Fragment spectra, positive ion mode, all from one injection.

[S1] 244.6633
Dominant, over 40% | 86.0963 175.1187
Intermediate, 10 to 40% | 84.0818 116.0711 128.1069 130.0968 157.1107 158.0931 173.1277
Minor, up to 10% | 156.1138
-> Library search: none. No formula scored well. Elutes at 3.2 min.

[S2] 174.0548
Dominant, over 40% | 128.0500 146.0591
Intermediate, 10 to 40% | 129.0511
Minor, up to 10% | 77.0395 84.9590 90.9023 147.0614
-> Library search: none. No formula scored well. Losses from the precursor: CO to 146.0591, CH2O2 to 128.0500. Low-mass fragments fit 128.0500 C9H6N+. Elutes at 3.2 min.

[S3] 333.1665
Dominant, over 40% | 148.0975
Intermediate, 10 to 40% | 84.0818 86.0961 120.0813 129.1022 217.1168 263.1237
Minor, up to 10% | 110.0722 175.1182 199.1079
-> Best ion formula, uncertain: C14H25N2O7+. (p = 0.59). Elutes at 3.3 min.
Annotated peaks: m/z 263.1237 C10H19N2O6+; m/z 199.1079 C9H15N2O3+; m/z 148.0975 C6H14NO3+; m/z 129.1022 C6H13N2O+; m/z 120.0813 C8H10N+; m/z 86.0961 C5H12N+

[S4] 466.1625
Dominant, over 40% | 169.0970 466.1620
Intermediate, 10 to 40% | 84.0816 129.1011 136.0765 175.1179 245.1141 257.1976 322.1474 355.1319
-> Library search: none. No formula scored well. Low-mass fragments fit 136.0765 C8H10NO+, 84.0816 C5H10N+. Elutes at 3.3 min.

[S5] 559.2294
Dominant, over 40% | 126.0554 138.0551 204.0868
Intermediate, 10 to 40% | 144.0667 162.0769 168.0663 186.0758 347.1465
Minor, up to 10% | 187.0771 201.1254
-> Likely formula C28H31NO10 ([M+NH4]+, ion C28H35N2O10+). (p = 0.77). Elutes at 3.3 min.
Annotated peaks: m/z 347.1465 C14H23N2O8+; m/z 204.0868 C8H14NO5+; m/z 186.0758 C8H12NO4+; m/z 168.0663 C8H10NO3+; m/z 162.0769 C6H12NO4+; m/z 138.0551 C7H8NO2+; m/z 126.0554 C6H8NO2+

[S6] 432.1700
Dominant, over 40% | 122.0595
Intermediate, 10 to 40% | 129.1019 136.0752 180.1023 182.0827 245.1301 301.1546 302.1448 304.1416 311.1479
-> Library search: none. No formula scored well. Elutes at 3.3 min.

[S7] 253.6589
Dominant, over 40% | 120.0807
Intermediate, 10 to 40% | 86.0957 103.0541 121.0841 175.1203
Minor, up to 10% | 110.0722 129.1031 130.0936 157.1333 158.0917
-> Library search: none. No formula scored well. Elutes at 3.5 min.

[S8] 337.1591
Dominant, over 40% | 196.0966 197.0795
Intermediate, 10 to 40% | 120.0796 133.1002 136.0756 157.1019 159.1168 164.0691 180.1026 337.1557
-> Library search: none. No formula scored well. Low-mass fragments fit 159.1168 C12H15+, 157.1019 C12H13+. Elutes at 3.9 min.

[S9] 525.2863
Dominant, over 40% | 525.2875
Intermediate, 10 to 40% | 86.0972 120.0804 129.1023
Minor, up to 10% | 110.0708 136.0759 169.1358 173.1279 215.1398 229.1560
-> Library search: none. No formula scored well. Low-mass fragments fit 136.0759 C8H10NO+, 129.1023 C6H13N2O+, 120.0804 C8H10N+, 110.0708 C5H8N3+, 86.0972 C5H12N+. Elutes at 3.9 min.

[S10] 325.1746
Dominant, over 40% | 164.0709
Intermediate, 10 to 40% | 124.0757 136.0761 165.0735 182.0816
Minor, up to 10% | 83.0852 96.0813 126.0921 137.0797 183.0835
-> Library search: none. Candidate ion formulas, none certain: C16H25N2O5+ (78% of fragment height). Low-mass fragments fit 136.0761 C8H10NO+. Elutes at 4.0 min.

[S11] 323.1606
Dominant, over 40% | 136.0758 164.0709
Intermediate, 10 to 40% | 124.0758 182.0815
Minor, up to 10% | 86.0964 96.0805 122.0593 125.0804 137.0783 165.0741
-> Best ion formula, uncertain: C16H23N2O5+. (p = 0.51). Elutes at 4.0 min.
Annotated peaks: m/z 182.0815 C9H12NO3+; m/z 164.0709 C9H10NO2+; m/z 136.0758 C8H10NO+; m/z 124.0758 C7H10NO+; m/z 96.0805 C6H10N+

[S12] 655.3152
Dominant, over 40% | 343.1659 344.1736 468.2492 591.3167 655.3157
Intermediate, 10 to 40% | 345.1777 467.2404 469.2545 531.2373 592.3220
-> Best ion formula, uncertain: C34H47N4O7S+. (p = 0.57). Elutes at 4.2 min.
Annotated peaks: m/z 655.3157 C34H47N4O7S+ precursor; m/z 591.3167 C33H43N4O6+; m/z 531.2373 C32H35O7+; m/z 468.2492 C26H34N3O5+; m/z 344.1736 C13H30NO7S+

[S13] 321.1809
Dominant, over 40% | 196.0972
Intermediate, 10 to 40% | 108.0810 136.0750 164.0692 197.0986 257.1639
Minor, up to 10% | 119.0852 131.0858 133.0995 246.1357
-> Best ion formula, uncertain: C17H25N2O4+. The call may need more than this one scan. (p = 0.61). Elutes at 4.2 min.
Annotated peaks: m/z 257.1639 C16H21N2O+; m/z 196.0972 C10H14NO3+; m/z 136.0750 C8H10NO+; m/z 131.0858 C10H11+; m/z 119.0852 C9H11+; m/z 108.0810 C7H10N+

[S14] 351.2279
Dominant, over 40% | 192.1387 238.1438
Intermediate, 10 to 40% | 193.1431
Minor, up to 10% | 86.0963 107.0494 124.0752 136.0749 178.0872 196.0968 239.1449
-> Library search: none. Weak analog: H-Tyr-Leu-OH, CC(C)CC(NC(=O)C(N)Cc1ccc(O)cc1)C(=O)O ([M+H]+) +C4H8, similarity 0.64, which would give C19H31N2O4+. Candidate ion formulas, none certain: C19H31N2O4+ (72% of fragment height). Top candidate: [M+H]+ of C19H30N2O4. Assuming C19H31N2O4+: assigned ions: 238.1438 C13H20NO3+, 192.1387 C12H18NO+, 178.0872 C10H12NO2+, 124.0752 C7H10NO+. Elutes at 4.3 min.

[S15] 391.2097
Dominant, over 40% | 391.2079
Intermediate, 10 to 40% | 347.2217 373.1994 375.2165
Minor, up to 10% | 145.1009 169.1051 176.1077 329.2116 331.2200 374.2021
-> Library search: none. Candidate ion formulas, none certain: C22H31O6+ (54% of fragment height). Assuming C22H31O6+: main product ions: 373.1994 C22H29O5+, 347.2217 C21H31O4+, 329.2116 C21H29O3+, 145.1009 C11H13+. Losses from the precursor: H2O to 373.1994. Elutes at 4.4 min.

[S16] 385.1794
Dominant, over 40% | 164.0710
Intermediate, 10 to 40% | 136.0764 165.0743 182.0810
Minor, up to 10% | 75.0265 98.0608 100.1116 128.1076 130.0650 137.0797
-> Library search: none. Candidate ion formulas, none certain: C18H29N2O5S+ (83% of fragment height). Low-mass fragments fit 136.0764 C8H10NO+, 130.0650 C9H8N+, 128.1076 C7H14NO+. Elutes at 4.4 min.

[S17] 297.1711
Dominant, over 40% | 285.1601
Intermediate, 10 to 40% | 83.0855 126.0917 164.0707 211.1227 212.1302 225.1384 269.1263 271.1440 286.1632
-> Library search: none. No formula scored well. Low-mass fragments fit 83.0855 C6H11+. Elutes at 4.5 min.

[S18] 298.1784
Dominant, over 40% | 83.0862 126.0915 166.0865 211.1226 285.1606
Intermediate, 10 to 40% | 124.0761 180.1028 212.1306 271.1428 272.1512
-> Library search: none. No formula scored well. Low-mass fragments fit 126.0915 C7H12NO+, 124.0761 C7H10NO+, 83.0862 C6H11+. Elutes at 4.5 min.

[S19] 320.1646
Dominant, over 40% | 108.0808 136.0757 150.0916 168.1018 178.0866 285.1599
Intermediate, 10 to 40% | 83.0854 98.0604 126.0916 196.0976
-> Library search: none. Candidate ion formulas, none certain: C21H22NO2+ (67% of fragment height); C13H26N3O4S+ (75% of fragment height). Top candidate: [M+H]+ of C21H21NO2. Assuming C21H22NO2+: peaks explained: 178.0866 C10H12NO2+, 168.1018 C9H14NO2+, 150.0916 C9H12NO+, 136.0757 C8H10NO+, 126.0916 C7H12NO+, 108.0808 C7H10N+, 98.0604 C5H8NO+, 83.0854 C6H11+. Elutes at 4.5 min.

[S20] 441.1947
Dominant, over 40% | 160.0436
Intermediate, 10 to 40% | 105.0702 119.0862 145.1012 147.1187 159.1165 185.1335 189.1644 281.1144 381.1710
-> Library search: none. No formula scored well. Low-mass fragments fit 159.1165 C12H15+, 145.1012 C11H13+, 119.0862 C9H11+, 105.0702 C8H9+. Elutes at 4.6 min.

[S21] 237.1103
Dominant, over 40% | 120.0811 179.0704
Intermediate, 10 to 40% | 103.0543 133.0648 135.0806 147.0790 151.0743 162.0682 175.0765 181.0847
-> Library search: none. No formula scored well. Low-mass fragments fit 120.0811 C8H10N+, 103.0543 C8H7+. Elutes at 4.7 min.

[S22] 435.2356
Dominant, over 40% | 375.2139
Intermediate, 10 to 40% | 266.1034 331.2247 357.2088 376.2194
Minor, up to 10% | 124.0747 166.0876 377.2274 433.2234 435.2394
-> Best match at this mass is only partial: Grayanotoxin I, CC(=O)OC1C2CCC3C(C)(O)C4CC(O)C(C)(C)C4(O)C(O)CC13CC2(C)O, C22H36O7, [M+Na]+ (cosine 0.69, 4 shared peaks). No formula scored well. Losses from the precursor: C2H4O2 to 375.2139. Elutes at 4.8 min.

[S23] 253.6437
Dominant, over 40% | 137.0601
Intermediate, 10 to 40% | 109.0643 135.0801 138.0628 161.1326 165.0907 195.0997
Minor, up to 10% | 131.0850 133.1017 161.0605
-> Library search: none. No formula scored well. Elutes at 4.9 min.

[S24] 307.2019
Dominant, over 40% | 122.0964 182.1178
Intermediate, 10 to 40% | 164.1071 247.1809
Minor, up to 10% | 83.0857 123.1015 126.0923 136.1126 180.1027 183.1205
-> Best ion formula, uncertain: C17H27N2O3+. (p = 0.51). Elutes at 4.9 min.
Annotated peaks: m/z 247.1809 C15H23N2O+; m/z 182.1178 C10H16NO2+; m/z 180.1027 C10H14NO2+; m/z 164.1071 C10H14NO+; m/z 136.1126 C9H14N+; m/z 126.0923 C7H12NO+; m/z 122.0964 C8H12N+; m/z 83.0857 C6H11+

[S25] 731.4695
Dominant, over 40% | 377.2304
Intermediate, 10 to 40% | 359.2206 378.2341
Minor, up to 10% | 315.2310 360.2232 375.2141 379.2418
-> Tentatively dinoprost, CCCCCC(O)C=CC1C(O)CC(O)C1CC=CCCCC(=O)O (C20H34O5, [2M+Na]+). Another ion of the same compound would help confirm this. (p = 0.62). Elutes at 5.0 min.

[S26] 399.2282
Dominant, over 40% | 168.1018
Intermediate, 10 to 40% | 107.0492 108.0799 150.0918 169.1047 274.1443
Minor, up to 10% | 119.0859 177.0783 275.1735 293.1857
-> Likely formula C23H30N2O4 ([M+H]+, ion C23H31N2O4+). (p = 0.83). Elutes at 5.0 min.
Annotated peaks: m/z 293.1857 C16H25N2O3+; m/z 274.1443 C16H20NO3+; m/z 168.1018 C9H14NO2+; m/z 150.0918 C9H12NO+; m/z 119.0859 C9H11+; m/z 108.0799 C7H10N+; m/z 107.0492 C7H7O+

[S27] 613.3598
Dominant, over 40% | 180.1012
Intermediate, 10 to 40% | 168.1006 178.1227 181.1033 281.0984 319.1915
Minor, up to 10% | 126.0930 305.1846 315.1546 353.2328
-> Best ion formula, uncertain: C33H49N4O7+. (p = 0.76). Elutes at 5.0 min.
Annotated peaks: m/z 315.1546 C14H23N2O6+; m/z 305.1846 C17H25N2O3+; m/z 180.1012 C10H14NO2+; m/z 178.1227 C11H16NO+; m/z 168.1006 C7H12N4O+•

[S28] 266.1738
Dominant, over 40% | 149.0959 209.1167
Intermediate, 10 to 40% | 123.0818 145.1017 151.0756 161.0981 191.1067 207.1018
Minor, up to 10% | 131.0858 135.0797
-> Best ion formula, uncertain: C15H24NO3+. The call may need more than this one scan. (p = 0.71). Elutes at 5.1 min.
Annotated peaks: m/z 209.1167 C12H17O3+; m/z 207.1018 C12H15O3+; m/z 191.1067 C12H15O2+; m/z 151.0756 C9H11O2+; m/z 149.0959 C10H13O+; m/z 145.1017 C11H13+; m/z 135.0797 C9H11O+; m/z 131.0858 C10H11+

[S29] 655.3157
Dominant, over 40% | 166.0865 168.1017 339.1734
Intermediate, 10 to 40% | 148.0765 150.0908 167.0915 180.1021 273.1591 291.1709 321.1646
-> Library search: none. Candidate ion formulas, none certain: C40H44N2NaO5+ (94% of fragment height). Elutes at 5.1 min.

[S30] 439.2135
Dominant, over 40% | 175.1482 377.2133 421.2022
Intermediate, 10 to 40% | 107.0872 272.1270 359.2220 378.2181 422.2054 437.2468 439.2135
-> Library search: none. Candidate ion formulas, none certain: C24H28FN4O3+ (69% of fragment height). Losses from the precursor: H2O to 421.2022. Elutes at 5.1 min.

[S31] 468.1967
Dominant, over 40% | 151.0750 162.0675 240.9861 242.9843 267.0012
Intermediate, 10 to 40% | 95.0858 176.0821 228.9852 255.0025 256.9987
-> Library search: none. No formula scored well. Low-mass fragments fit 95.0858 C7H11+. Elutes at 5.1 min.

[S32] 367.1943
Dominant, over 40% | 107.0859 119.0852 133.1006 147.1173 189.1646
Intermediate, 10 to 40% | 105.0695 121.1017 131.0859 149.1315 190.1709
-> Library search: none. Candidate ion formulas, none certain: C20H31O4S+ (96% of fragment height); C23H28ClN2+ (96% of fragment height). Top candidate: [M+H]+ of C20H30O4S. Assuming C20H31O4S+: fragments: 189.1646 C14H21+, 147.1173 C11H15+, 133.1006 C10H13+, 131.0859 C10H11+, 121.1017 C9H13+, 119.0852 C9H11+, 107.0859 C8H11+, 105.0695 C8H9+. Elutes at 5.2 min.

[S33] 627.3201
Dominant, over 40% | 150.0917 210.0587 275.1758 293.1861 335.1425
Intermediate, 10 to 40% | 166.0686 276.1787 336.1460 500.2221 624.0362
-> Likely formula C33H46N4O6S ([M+H]+, ion C33H47N4O6S+). (p = 0.77). Elutes at 5.2 min.
Annotated peaks: m/z 500.2221 C26H34N3O5S+; m/z 293.1861 C16H25N2O3+; m/z 275.1758 C16H23N2O2+; m/z 210.0587 C10H12NO2S+; m/z 166.0686 C9H12NS+; m/z 150.0917 C9H12NO+

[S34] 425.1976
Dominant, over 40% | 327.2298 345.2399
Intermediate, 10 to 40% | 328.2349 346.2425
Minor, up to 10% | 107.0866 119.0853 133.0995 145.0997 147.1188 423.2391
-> Best ion formula, uncertain: C20H34NaO6S+. (p = 0.88). Elutes at 5.2 min.
Annotated peaks: m/z 345.2399 C20H34NaO3+; m/z 327.2298 C20H32NaO2+; m/z 119.0853 C9H11+

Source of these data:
Species: Kyphosus
MS platform: maXis
Gut section: hindgut
Material: gut digesta
Extract: 50% MeOH/H2O
Method: polar C18, ESI positive, DDA, maXis HD
Study: Fishgut Samples from Kona June 2019
